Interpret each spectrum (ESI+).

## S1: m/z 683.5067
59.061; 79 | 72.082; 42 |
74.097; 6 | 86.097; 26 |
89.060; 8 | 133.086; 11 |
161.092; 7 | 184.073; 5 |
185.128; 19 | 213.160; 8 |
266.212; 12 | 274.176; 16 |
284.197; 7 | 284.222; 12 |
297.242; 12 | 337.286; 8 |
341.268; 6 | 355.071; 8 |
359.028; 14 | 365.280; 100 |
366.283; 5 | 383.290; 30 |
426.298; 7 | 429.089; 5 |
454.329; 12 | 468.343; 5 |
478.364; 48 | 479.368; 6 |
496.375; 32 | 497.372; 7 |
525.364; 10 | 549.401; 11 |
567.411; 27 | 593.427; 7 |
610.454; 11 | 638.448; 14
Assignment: Tentative composition C34H71N2O11+. Another ion of the same compound would help confirm this. It comes off at 47.5 min.
Peak assignments: m/z 59.061 C2H7N2+; m/z 72.082 C4H10N+; m/z 74.097 C4H12N+; m/z 86.097 C5H12N+; m/z 89.060 C4H9O2+; m/z 133.086 C6H13O3+; m/z 161.092 C6H13N2O3+; m/z 185.128 C9H17N2O2+; m/z 213.160 C11H21N2O2+; m/z 266.212 C16H28NO2+; m/z 284.222 C16H30NO3+; m/z 297.242 C18H33O3+; m/z 337.286 C20H37N2O2+; m/z 365.280 C21H37N2O3+; m/z 497.372 C25H53O9+ (C9H18N2O2 lost); m/z 525.364 C26H53O10+ (C8H18N2O lost); m/z 549.401 C29H57O9+ (C5H14N2O2 lost); m/z 567.411 C29H59O10+ (C5H12N2O lost); m/z 593.427 C31H61O10+ (C3H10N2O lost); m/z 610.454 C31H64NO10+ (C3H7NO lost); m/z 638.448 C32H64NO11+ (C2H7N lost)

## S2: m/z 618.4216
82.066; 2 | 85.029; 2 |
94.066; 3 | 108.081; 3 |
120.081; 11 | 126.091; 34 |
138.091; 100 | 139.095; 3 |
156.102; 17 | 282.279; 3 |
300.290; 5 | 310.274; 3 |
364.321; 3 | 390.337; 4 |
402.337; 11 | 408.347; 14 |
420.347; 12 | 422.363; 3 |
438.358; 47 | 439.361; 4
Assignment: Probably HexCer 26:2;O4, C32H59NO10, as [M+H]+. It comes off at 47.6 min.
Peak assignments: m/z 120.081 C8H10N+; m/z 126.091 C7H12NO+; m/z 138.091 C8H12NO+; m/z 156.102 C8H14NO2+; m/z 300.290 C18H38NO2+; m/z 408.347 C25H46NO3+; m/z 420.347 C26H46NO3+ (C6H14O7 lost); m/z 438.358 C26H48NO4+ (C6H12O6 lost)

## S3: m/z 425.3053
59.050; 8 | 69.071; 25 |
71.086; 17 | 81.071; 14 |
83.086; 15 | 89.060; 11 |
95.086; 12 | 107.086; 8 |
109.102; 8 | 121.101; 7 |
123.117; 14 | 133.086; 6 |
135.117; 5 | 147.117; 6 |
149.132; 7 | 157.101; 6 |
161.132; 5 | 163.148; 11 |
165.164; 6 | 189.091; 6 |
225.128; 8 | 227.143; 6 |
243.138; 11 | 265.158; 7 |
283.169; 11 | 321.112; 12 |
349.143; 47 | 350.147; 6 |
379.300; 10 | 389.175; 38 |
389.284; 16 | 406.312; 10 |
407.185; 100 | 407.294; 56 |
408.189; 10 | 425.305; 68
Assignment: Ion formula C28H41O3+; adduct and structure open. It comes off at 47.7 min.

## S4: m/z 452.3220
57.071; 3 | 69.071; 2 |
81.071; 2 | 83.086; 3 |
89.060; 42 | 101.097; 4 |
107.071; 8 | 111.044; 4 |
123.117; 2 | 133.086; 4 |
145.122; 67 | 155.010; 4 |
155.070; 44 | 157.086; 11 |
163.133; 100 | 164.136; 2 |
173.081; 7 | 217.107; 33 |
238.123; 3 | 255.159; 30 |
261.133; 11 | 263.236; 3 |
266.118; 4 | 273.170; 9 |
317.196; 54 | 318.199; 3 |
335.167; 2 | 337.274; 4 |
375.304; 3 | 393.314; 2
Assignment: [M+NH4]+ of C22H42O8, probably Bis[2-(2-butoxyethoxy)ethyl] hexandioate, CCCCOCCOCCOC(=O)CCCCC(=O)OCCOCCOCCCC. It comes off at 47.7 min.
Peak assignments: m/z 89.060 C4H9O2+; m/z 101.097 C6H13O+ (piece *CCOCCCC); m/z 107.071 C4H11O3+; m/z 111.044 C6H7O2+; m/z 133.086 C6H13O3+; m/z 145.122 C8H17O2+ (piece *CCOCCOCCCC); m/z 155.070 C8H11O3+; m/z 157.086 C8H13O3+; m/z 163.133 C8H19O3+ (piece *OCCOCCOCCCC); m/z 173.081 C8H13O4+; m/z 217.107 C10H17O5+; m/z 337.274 C21H37O3+ (CH9NO5 lost)
Structure candidates for C22H42O8 [M+NH4]+, most likely first: Bis[2-(2-butoxyethoxy)ethyl] hexandioate, CCCCOCCOCCOC(=O)CCCCC(=O)OCCOCCOCCCC (0.71); bis[2-[2-(2-methylpropoxy)ethoxy]ethyl] hexanedioate, CC(C)COCCOCCOC(=O)CCCCC(=O)OCCOCCOCC(C)C (0.07); bis[2-(2-butoxyethoxy)ethyl] 3-methylpentanedioate, CCCCOCCOCCOC(=O)CC(C)CC(=O)OCCOCCOCCCC (0.03); none of these (0.19)

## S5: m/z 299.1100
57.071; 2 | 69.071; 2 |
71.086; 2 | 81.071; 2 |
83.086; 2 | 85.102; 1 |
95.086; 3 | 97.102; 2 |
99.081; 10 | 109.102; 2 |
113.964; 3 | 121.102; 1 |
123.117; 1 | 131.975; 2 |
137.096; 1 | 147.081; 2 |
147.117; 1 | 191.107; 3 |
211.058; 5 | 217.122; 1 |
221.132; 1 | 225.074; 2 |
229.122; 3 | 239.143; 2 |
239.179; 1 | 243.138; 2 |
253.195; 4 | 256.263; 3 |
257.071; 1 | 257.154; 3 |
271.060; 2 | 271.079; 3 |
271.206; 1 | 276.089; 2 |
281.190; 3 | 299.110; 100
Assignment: Tentative composition C12H20NaO7+. The call may need more than this one scan. It comes off at 47.8 min.
Peak assignments: m/z 57.071 C4H9+; m/z 69.071 C5H9+; m/z 71.086 C5H11+; m/z 81.071 C6H9+; m/z 83.086 C6H11+; m/z 85.102 C6H13+; m/z 95.086 C7H11+; m/z 97.102 C7H13+; m/z 99.081 C6H11O+; m/z 109.102 C8H13+ (C4H7NaO7 lost); m/z 121.102 C9H13+ (C3H7NaO7 lost); m/z 123.117 C9H15+ (C3H5NaO7 lost); m/z 137.096 C9H13O+ (C3H7NaO6 lost); m/z 147.081 C10H11O+ (C2H9NaO6 lost); m/z 147.117 C11H15+ (CH5NaO7 lost); m/z 211.058 C8H12NaO5+ (C4H8O2 lost); m/z 225.074 C9H14NaO5+ (C3H6O2 lost); m/z 271.079 C10H16NaO7+ (C2H4 lost); m/z 299.110 C12H20NaO7+ (precursor)
Structure candidates for C12H20O7 [M+Na]+, most likely first: Triethyl citrate, CCOC(=O)CC(O)(CC(=O)OCC)C(=O)OCC (0.31); none of these (0.69)

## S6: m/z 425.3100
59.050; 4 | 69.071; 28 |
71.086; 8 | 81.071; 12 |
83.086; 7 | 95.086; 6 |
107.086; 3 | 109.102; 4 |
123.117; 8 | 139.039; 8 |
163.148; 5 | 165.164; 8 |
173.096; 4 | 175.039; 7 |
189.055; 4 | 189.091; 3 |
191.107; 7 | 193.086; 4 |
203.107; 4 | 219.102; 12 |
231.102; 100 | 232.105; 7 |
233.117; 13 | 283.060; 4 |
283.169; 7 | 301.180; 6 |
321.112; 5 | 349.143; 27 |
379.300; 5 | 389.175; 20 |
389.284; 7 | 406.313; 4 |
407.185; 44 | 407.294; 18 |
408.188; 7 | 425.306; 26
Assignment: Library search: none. No formula scored well. Small ions: 165.164 C12H21+, 163.148 C12H19+, 123.117 C9H15+, 95.086 C7H11+, 83.086 C6H11+, 81.071 C6H9+, 71.086 C5H11+, 69.071 C5H9+. It comes off at 48.0 min.

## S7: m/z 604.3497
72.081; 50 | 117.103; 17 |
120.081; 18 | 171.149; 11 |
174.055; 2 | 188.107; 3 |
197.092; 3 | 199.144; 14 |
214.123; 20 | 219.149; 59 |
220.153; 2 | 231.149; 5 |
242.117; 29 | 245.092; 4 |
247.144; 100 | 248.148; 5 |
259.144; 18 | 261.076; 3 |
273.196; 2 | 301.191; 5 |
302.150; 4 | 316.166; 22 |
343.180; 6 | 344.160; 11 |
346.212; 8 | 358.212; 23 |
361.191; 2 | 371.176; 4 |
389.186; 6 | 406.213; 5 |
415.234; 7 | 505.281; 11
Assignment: Tentatively Nidulanin A, C=CC(C)(C)Nc1ccccc1C(=O)CC1NC(=O)C(C(C)C)NC(=O)C(C(C)C)NC(=O)C(Cc2ccccc2)NC1=O or a related isomer (C34H45N5O5, [M+H]+). Class: Carboxylic acids and derivatives. It comes off at 48.0 min.
Peak assignments: m/z 72.081 C4H10N+; m/z 117.103 C5H13N2O+; m/z 120.081 C8H10N+; m/z 171.149 C9H19N2O+; m/z 199.144 C10H19N2O2+; m/z 214.123 C14H16NO+; m/z 219.149 C13H19N2O+; m/z 231.149 C14H19N2O+; m/z 242.117 C15H16NO2+; m/z 247.144 C14H19N2O2+; m/z 259.144 C15H19N2O2+; m/z 316.166 C17H22N3O3+; m/z 344.160 C18H22N3O4+; m/z 346.212 C19H28N3O3+; m/z 358.212 C20H28N3O3+; m/z 371.176 C24H23N2O2+; m/z 406.213 C24H28N3O3+ (C10H18N2O2 lost); m/z 415.234 C22H31N4O4+ (C12H15NO lost); m/z 505.281 C29H37N4O4+ (C5H9NO lost)
Structure candidates for C34H45N5O5 [M+H]+, most likely first: Nidulanin A, C=CC(C)(C)Nc1ccccc1C(=O)CC1NC(=O)C(C(C)C)NC(=O)C(C(C)C)NC(=O)C(Cc2ccccc2)NC1=O (0.57); C=CC(C)(C)Nc1ccccc1C(=O)CC1NC(=O)C(Cc2ccccc2)NC(=O)C(C(C)C)NC(=O)C(C(C)C)NC1=O (0.05); none of these (0.38)

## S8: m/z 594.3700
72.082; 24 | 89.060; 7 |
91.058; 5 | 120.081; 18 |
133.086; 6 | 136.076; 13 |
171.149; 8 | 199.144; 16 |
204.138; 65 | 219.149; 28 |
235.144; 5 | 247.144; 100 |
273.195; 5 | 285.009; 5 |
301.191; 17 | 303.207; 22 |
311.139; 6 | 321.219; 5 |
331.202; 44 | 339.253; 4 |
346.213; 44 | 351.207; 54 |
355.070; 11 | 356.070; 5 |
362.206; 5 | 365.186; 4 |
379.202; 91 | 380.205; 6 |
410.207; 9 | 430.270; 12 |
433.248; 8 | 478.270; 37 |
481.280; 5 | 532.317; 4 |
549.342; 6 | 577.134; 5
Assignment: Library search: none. No formula scored well. Small ions: 136.076 C8H10NO+, 133.086 C6H13O3+, 120.081 C8H10N+, 89.060 C4H9O2+, 72.082 C4H10N+. Possible markers: 120.081 (phenylalanine immonium). It comes off at 48.1 min.

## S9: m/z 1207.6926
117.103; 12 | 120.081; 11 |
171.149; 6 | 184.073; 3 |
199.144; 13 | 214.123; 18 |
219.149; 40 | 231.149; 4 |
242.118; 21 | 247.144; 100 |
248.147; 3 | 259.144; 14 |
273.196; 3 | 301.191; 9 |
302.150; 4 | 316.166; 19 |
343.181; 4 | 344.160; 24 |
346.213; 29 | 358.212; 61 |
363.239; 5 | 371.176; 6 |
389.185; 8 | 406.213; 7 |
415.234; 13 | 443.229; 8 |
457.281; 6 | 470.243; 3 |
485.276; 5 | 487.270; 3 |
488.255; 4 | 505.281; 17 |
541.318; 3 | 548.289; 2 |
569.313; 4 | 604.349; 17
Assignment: Tentatively Nidulanin A, C=CC(C)(C)Nc1ccccc1C(=O)CC1NC(=O)C(C(C)C)NC(=O)C(C(C)C)NC(=O)C(Cc2ccccc2)NC1=O or a related isomer (C34H45N5O5, [2M+H]+). Another ion of the same compound would help confirm this. It comes off at 48.3 min.
Peak assignments: m/z 117.103 C5H13N2O+; m/z 120.081 C8H10N+; m/z 171.149 C9H19N2O+; m/z 199.144 C10H19N2O2+; m/z 214.123 C14H16NO+; m/z 219.149 C13H19N2O+; m/z 242.118 C15H16NO2+; m/z 247.144 C14H19N2O2+; m/z 259.144 C15H19N2O2+; m/z 301.191 C18H25N2O2+; m/z 302.150 C16H20N3O3+; m/z 316.166 C17H22N3O3+

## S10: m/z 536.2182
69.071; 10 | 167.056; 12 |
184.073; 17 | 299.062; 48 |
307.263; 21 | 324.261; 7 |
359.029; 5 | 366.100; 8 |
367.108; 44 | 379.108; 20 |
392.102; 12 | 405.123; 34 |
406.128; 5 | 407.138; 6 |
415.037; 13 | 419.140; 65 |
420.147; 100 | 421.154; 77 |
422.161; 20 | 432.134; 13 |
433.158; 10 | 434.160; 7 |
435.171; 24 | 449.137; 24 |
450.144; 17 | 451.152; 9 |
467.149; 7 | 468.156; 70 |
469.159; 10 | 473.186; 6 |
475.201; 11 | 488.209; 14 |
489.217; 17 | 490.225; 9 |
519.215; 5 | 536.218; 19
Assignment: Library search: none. No formula scored well. Mass differences fit C5H8 to 468.156. Small ions: 69.071 C5H9+. It comes off at 48.4 min.

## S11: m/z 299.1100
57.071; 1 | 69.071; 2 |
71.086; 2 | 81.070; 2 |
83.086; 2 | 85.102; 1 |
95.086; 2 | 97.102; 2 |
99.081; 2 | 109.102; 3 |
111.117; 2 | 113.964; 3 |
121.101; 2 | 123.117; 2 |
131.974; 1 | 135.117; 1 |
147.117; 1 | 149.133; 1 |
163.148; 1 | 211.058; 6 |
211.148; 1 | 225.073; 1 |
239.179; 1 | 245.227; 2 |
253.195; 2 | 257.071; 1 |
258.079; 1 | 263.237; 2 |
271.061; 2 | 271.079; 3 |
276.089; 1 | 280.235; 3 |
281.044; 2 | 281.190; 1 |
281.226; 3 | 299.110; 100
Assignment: Tentative composition C12H20NaO7+. It comes off at 48.4 min.
Peak assignments: m/z 57.071 C4H9+; m/z 69.071 C5H9+; m/z 71.086 C5H11+; m/z 81.070 C6H9+; m/z 83.086 C6H11+; m/z 85.102 C6H13+; m/z 95.086 C7H11+; m/z 97.102 C7H13+; m/z 99.081 C6H11O+; m/z 109.102 C8H13+ (C4H7NaO7 lost); m/z 111.117 C8H15+ (C4H5NaO7 lost); m/z 121.101 C9H13+ (C3H7NaO7 lost); m/z 123.117 C9H15+ (C3H5NaO7 lost); m/z 135.117 C10H15+ (C2H5NaO7 lost); m/z 147.117 C11H15+ (CH5NaO7 lost); m/z 211.058 C8H12NaO5+ (C4H8O2 lost); m/z 225.073 C9H14NaO5+ (C3H6O2 lost); m/z 271.079 C10H16NaO7+ (C2H4 lost); m/z 299.110 C12H20NaO7+ (precursor)
Structure candidates for C12H20O7 [M+Na]+, most likely first: Triethyl citrate, CCOC(=O)CC(O)(CC(=O)OCC)C(=O)OCC (0.25); none of these (0.75)

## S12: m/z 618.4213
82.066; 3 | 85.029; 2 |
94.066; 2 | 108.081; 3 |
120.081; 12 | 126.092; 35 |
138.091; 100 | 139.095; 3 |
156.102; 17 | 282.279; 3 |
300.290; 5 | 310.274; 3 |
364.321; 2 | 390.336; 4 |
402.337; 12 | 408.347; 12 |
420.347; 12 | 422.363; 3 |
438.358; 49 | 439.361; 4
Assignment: Probably HexCer 26:2;O4, C32H59NO10, as [M+H]+. It comes off at 48.4 min.
Peak assignments: m/z 120.081 C8H10N+; m/z 126.092 C7H12NO+; m/z 138.091 C8H12NO+; m/z 156.102 C8H14NO2+; m/z 300.290 C18H38NO2+; m/z 390.336 C25H44NO2+; m/z 408.347 C25H46NO3+; m/z 420.347 C26H46NO3+ (C6H14O7 lost); m/z 438.358 C26H48NO4+ (C6H12O6 lost)

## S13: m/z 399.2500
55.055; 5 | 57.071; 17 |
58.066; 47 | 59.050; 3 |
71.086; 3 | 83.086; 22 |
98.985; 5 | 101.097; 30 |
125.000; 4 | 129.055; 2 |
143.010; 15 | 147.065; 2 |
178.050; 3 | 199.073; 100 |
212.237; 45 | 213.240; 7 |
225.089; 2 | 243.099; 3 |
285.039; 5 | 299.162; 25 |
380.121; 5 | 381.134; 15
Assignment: [M+H]+ of C18H39O7P, probably Tri(butoxyethyl)phosphate, CCCCOCCOP(=O)(OCCOCCCC)OCCOCCCC. Class: Organic phosphoric acids and derivatives. It comes off at 48.5 min.
Peak assignments: m/z 55.055 C4H7+; m/z 57.071 C4H9+ (piece *CCCC); m/z 83.086 C6H11+; m/z 98.985 H4O4P+; m/z 101.097 C6H13O+ (piece *CCOCCCC); m/z 125.000 C2H6O4P+; m/z 143.010 C2H8O5P+; m/z 199.073 C6H16O5P+; m/z 299.162 C12H28O6P+ (piece *OP(=O)(OCCOCCCC)OCCOCCCC)
Structure candidates for C18H39O7P [M+H]+, most likely first: Tri(butoxyethyl)phosphate, CCCCOCCOP(=O)(OCCOCCCC)OCCOCCCC (0.79); tris[2-(2-methylpropoxy)ethyl] phosphate, CC(C)COCCOP(=O)(OCCOCC(C)C)OCCOCC(C)C (0.04); none of these (0.17)

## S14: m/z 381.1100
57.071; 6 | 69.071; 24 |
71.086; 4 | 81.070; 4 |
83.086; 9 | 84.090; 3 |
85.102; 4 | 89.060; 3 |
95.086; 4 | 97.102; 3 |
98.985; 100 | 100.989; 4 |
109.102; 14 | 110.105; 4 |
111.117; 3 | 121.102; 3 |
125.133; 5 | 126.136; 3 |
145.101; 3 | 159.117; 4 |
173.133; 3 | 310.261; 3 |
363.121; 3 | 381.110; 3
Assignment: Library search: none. Formula candidates: C18H22O7P+ (76% of fragment height). Small ions: 125.133 C9H17+, 109.102 C8H13+, 83.086 C6H11+, 69.071 C5H9+, 57.071 C4H9+. It comes off at 48.5 min.

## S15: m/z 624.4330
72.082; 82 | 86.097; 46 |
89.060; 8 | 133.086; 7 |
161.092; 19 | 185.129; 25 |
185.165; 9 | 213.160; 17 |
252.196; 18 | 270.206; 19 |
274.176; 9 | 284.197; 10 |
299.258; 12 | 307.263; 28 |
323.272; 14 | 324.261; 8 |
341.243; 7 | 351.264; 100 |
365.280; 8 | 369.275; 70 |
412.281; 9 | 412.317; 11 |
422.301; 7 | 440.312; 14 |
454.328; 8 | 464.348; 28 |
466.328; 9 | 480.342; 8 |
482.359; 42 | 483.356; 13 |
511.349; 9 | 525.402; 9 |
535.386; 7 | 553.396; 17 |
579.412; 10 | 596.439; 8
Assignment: Tentatively emericellamide F, CCCCCCCCC(C)C1CC(=O)NCC(=O)NC(C(C)C)C(=O)NC(CC(C)C)C(=O)NC(C)C(=O)NC(C)C(=O)O1 or a related isomer (C32H57N5O7, [M+H]+). Class: Peptidomimetics. It comes off at 48.6 min.
Peak assignments: m/z 72.082 C4H10N+; m/z 86.097 C5H12N+; m/z 161.092 C6H13N2O3+; m/z 185.129 C9H17N2O2+; m/z 185.165 C10H21N2O+; m/z 213.160 C11H21N2O2+; m/z 252.196 C15H26NO2+; m/z 274.176 C12H24N3O4+; m/z 284.197 C14H26N3O3+; m/z 299.258 C18H35O3+; m/z 307.263 C20H35O2+; m/z 323.272 C19H35N2O2+; m/z 324.261 C13H34N5O4+; m/z 365.280 C21H37N2O3+; m/z 412.281 C21H38N3O5+; m/z 412.317 C22H42N3O4+; m/z 422.301 C23H40N3O4+; m/z 440.312 C23H42N3O5+ (C9H16N2O2 lost); m/z 454.328 C24H44N3O5+ (C8H14N2O2 lost); m/z 464.348 C26H46N3O4+ (C6H12N2O3 lost); m/z 466.328 C25H44N3O5+ (C7H14N2O2 lost); m/z 480.342 C21H46N5O7+ (C11H12 lost); m/z 482.359 C26H48N3O5+ (C6H10N2O2 lost); m/z 483.356 C25H47N4O5+ (C7H11NO2 lost); m/z 511.349 C26H47N4O6+ (C6H11NO lost); m/z 525.402 C28H53N4O5+ (C4H5NO2 lost); m/z 535.386 C29H51N4O5+ (C3H7NO2 lost); m/z 553.396 C29H53N4O6+ (C3H5NO lost); m/z 579.412 C31H55N4O6+ (CH3NO lost); m/z 596.439 C31H58N5O6+ (CO lost)
Structure candidates for C32H57N5O7 [M+H]+, most likely first: emericellamide F, CCCCCCCCC(C)C1CC(=O)NCC(=O)NC(C(C)C)C(=O)NC(CC(C)C)C(=O)NC(C)C(=O)NC(C)C(=O)O1 (0.24); emericellamide E, CCCCCCCCCC1OC(=O)C(C)NC(=O)C(C)NC(=O)C(CC(C)C)NC(=O)C(C(C)C)NC(=O)CNC(=O)C1C (0.11); none of these (0.65)

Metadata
Sample origin: Aspergillus nidulans
Acquired on: Q Exactive
Preparation in this study: Organic solvent extracts of fungal cultures analysed by LC-MS/MS on a Q Exactive.
Study design: Aspergillus nidulans wild type is compared with a strain in which the histone deacetylase RpdA is knocked down, to see how HDAC loss changes the secondary metabolome. Three biological replicates of each strain were extracted with organic solvent.
Run details: genotype: wild type; extract: organic solvent extract; strain: FGSC A4
Dataset: Effect of HDAC inhibition on metabolome of Aspergillus nidulans and discovery of many aspercryptins
Repository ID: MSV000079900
